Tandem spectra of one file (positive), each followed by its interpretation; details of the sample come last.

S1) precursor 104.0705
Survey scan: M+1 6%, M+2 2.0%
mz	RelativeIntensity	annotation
104.0706	7	C4H10NO2+ precursor
87.0441	9	C4H7O2+ (NH3 lost)
86.0599	3
74.0602	7	C3H8NO+ (CH2O lost)
69.0335	6	C4H5O+ (H2O + NH3 lost)
61.0106	52
60.9643	2
58.0651	15	C3H8N+ (CH2O2 lost)
57.0335	10	C3H5O+ (CH5NO lost)
56.0494	100	C3H6N+ (CH4O2 lost)
55.9437	3
43.0178	3
40.9252	2
Identity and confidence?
Likely formula C4H9NO2 ([M+H]+, ion C4H10NO2+). Confidence 0.86. tR 978 s. CE 50.
Chance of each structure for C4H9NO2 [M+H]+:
- (3-aminooxetan-3-yl)methanol, NC1(CO)COC1: 11%
- none of these: 89%

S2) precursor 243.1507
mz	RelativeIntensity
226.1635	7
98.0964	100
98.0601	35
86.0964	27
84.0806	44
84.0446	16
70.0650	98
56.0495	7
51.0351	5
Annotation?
Fragments with one fitting formula: 98.0964 C6H12N+, 98.0601 C5H8NO+, 86.0964 C5H12N+, 84.0806 C5H10N+, 84.0446 C4H6NO+, 70.0650 C4H8N+, 56.0495 C3H6N+. The spectrum may be mixed. tR 979 s. CE 50.

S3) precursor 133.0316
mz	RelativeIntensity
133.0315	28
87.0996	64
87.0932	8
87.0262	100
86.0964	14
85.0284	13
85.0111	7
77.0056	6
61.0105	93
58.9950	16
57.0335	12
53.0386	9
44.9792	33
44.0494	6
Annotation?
Mass differences fit CH2O2 to 87.0262. Fragments with one fitting formula: 85.0284 C4H5O2+, 57.0335 C3H5O+, 53.0386 C4H5+. The spectrum may be mixed. tR 982 s. CE 50.

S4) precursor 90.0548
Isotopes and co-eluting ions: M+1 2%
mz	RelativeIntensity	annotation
90.0548	4	C3H8NO2+ precursor
44.0494	100	C2H6N+ (CH2O2 lost)
Identity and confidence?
Tentatively Alanine, CC(N)C(=O)O (C3H7NO2, [M+H]+). Likely class: Carboxylic acids and derivatives. Confidence 0.51. tR 981 s. CE 50.
Chance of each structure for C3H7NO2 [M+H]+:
- Alanine, CC(N)C(=O)O: 51%
- Sarcosine, CNCC(=O)O: 13%
- none of these: 36%

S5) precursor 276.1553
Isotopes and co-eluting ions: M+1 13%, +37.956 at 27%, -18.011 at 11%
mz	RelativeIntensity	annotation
120.0807	6	C8H10N+
91.0542	7	C7H7+
84.0807	100	C5H10N+
84.0440	5	C4H6NO+
70.0650	7	C4H8N+
Best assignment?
[M+H]+ of C11H21N3O5; a weak lead is lysylglutamic acid, NCCCCC(N)C(=O)NC(CCC(=O)O)C(=O)O or something close to it. Likely class: Carboxylic acids and derivatives. Confidence 0.52. tR 980 s. CE 50.
Chance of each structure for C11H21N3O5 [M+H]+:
- lysylglutamic acid, NCCCCC(N)C(=O)NC(CCC(=O)O)C(=O)O: 52%
- gamma-Glutamyllysine, NCCCCC(NC(=O)CCC(N)C(=O)O)C(=O)O: 3%
- none of these: 45%

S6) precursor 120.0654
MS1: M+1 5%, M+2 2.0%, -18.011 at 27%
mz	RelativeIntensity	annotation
105.0446	2
103.0542	100
102.0546	14	C4H8NO2+ (H2O lost)
95.0491	4
93.0698	18
91.0541	10
84.0443	6	C4H6NO+ (2 H2O lost)
77.0386	7
74.0600	65	C3H8NO+ (CH2O2 lost)
57.0334	6	C3H5O+ (CH5NO2 lost)
56.0494	69	C3H6N+ (CH2O2 + H2O lost)
42.0337	3
Best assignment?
Ion formula C4H10NO3+; adduct and structure open. Likely class: Carboxylic acids and derivatives. Confidence 1.00. tR 981 s. CE 50.

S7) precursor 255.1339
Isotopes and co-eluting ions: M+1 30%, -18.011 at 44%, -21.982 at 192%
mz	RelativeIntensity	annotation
255.1348	13	C12H19N2O4+ precursor
126.0548	56	C6H8NO2+
86.0965	28	C5H12N+
84.0805	100	C5H10N+
70.0651	23	C4H8N+
Which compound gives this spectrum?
Likely formula C12H18N2O4 ([M+H]+, ion C12H19N2O4+). Likely class: Carboxylic acids and derivatives. Confidence 0.73. tR 979 s. CE 50.
Chance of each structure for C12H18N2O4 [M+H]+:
- Pyridosine, Cc1cc(=O)c(O)cn1CCCCC(N)C(=O)O: 35%
- none of these: 65%

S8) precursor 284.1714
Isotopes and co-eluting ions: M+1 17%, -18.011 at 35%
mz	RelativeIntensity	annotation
156.0770	13	C6H10N3O2+
126.1253	5
110.0712	100	C5H8N3+
108.1134	5
96.1186	5
93.0449	12	C5H5N2+
84.0809	23	C5H10N+
83.0603	14	C4H7N2+
Annotation?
[M+H]+ of C12H21N5O3; a weak lead is Histidinyl-Lysine, NCCCCC(NC(=O)C(N)Cc1c[nH]cn1)C(=O)O or something close to it. Confidence 0.51. tR 981 s. CE 50.
Chance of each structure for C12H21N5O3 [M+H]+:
- Histidinyl-Lysine, NCCCCC(NC(=O)C(N)Cc1c[nH]cn1)C(=O)O: 33%
- lysylhistidine, NCCCCC(N)C(=O)NC(Cc1cnc[nH]1)C(=O)O: 14%
- none of these: 53%

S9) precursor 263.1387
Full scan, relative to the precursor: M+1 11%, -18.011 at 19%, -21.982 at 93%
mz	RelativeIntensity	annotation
203.1009	3
114.0143	3
86.0964	7	C5H12N+
70.0651	100	C4H8N+
Best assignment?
Likely formula C14H18N2O3 ([M+H]+, ion C14H19N2O3+). A better scan would help confirm this. Confidence 0.81. tR 980 s. CE 50.
Chance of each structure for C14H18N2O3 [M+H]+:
- Prolylyphenylalanine, O=C(O)C(Cc1ccccc1)NC(=O)C1CCCN1: 38%
- none of these: 62%

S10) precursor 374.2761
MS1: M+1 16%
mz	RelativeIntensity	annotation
275.2093	2
236.9634	2
147.1127	9	C6H15N2O2+
130.0866	8	C6H12NO2+
129.1021	57	C6H13N2O+
101.1072	3
84.0807	100	C5H10N+
72.0807	14	C4H10N+
56.0494	2
55.0545	2
Identity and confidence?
[M+H]+ of C17H35N5O4; a weak lead is lysylvalyllysine, CC(C)C(NC(=O)C(N)CCCCN)C(=O)NC(CCCCN)C(=O)O or something close to it. Likely class: Polypeptides. Confidence 0.52. tR 979 s. CE 50.
Chance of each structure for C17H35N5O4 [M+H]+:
- lysylvalyllysine, CC(C)C(NC(=O)C(N)CCCCN)C(=O)NC(CCCCN)C(=O)O: 52%
- none of these: 48%

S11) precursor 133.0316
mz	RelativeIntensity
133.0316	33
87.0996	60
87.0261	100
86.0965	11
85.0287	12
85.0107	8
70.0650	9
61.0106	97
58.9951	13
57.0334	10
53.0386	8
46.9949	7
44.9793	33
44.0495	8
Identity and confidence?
Mass differences fit CH2O2 to 87.0261. Fragments with one fitting formula: 85.0287 C4H5O2+, 57.0334 C3H5O+, 53.0386 C4H5+. The spectrum may be mixed. tR 978 s. CE 50.

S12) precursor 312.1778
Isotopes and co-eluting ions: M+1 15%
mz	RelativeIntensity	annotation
312.1809	11	C12H22N7O3+ precursor
294.1686	4
175.1185	32	C6H15N4O2+
165.8403	4
158.0932	8
156.0767	7	C6H10N3O2+
130.0972	8	C5H12N3O+
116.0707	8	C5H10NO2+
112.0871	9	C5H10N3+
110.0711	100	C5H8N3+
93.0446	7	C5H5N2+
83.0605	6	C4H7N2+
70.0650	42	C4H8N+
60.0555	16
What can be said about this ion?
[M+H]+ of C12H21N7O3; a weak lead is arginylhistidine, N=C(N)NCCCC(N)C(=O)NC(Cc1cnc[nH]1)C(=O)O or something close to it. Likely class: Carboxylic acids and derivatives. Confidence 0.51. tR 980 s. CE 50.
Chance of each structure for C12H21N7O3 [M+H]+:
- arginylhistidine, N=C(N)NCCCC(N)C(=O)NC(Cc1cnc[nH]1)C(=O)O: 32%
- histidylarginine, NC(N)=NCCCC(NC(=O)C(N)Cc1cnc[nH]1)C(=O)O: 5%
- none of these: 63%

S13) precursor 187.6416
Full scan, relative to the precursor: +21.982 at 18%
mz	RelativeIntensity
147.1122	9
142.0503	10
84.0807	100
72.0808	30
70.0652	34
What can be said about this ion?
No annotation. tR 978 s. CE 50.

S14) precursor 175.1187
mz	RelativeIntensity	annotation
175.1193	19	C6H15N4O2+ precursor
149.0460	8
116.0702	18	C5H10NO2+ (*CCCC(N)C(=O)O)
112.0759	50
84.0806	57	C5H10N+ (CH5N3O2 lost)
72.0808	22	C4H10N+
70.0651	100	C4H8N+
62.9810	9
60.0554	42
56.9513	8
What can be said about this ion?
[M+H]+ of C6H14N4O2, probably Arginine, NC(N)=NCCCC(N)C(=O)O. Likely class: Carboxylic acids and derivatives. Confidence 0.78. The spectrum may be mixed. tR 978 s. CE 50.
Chance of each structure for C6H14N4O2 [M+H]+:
- Arginine, NC(N)=NCCCC(N)C(=O)O: 78%
- none of these: 22%

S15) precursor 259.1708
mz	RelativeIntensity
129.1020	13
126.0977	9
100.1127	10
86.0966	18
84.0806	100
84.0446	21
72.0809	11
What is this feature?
No confident match or formula. tR 978 s. CE 50.

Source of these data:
Species: Escherichia coli
Instrument: Thermo Orbitrap Exploris 240
Run details: strain: clinical isolate; dose: 4x MIC; time: 0 h; material: culture supernatant
Project: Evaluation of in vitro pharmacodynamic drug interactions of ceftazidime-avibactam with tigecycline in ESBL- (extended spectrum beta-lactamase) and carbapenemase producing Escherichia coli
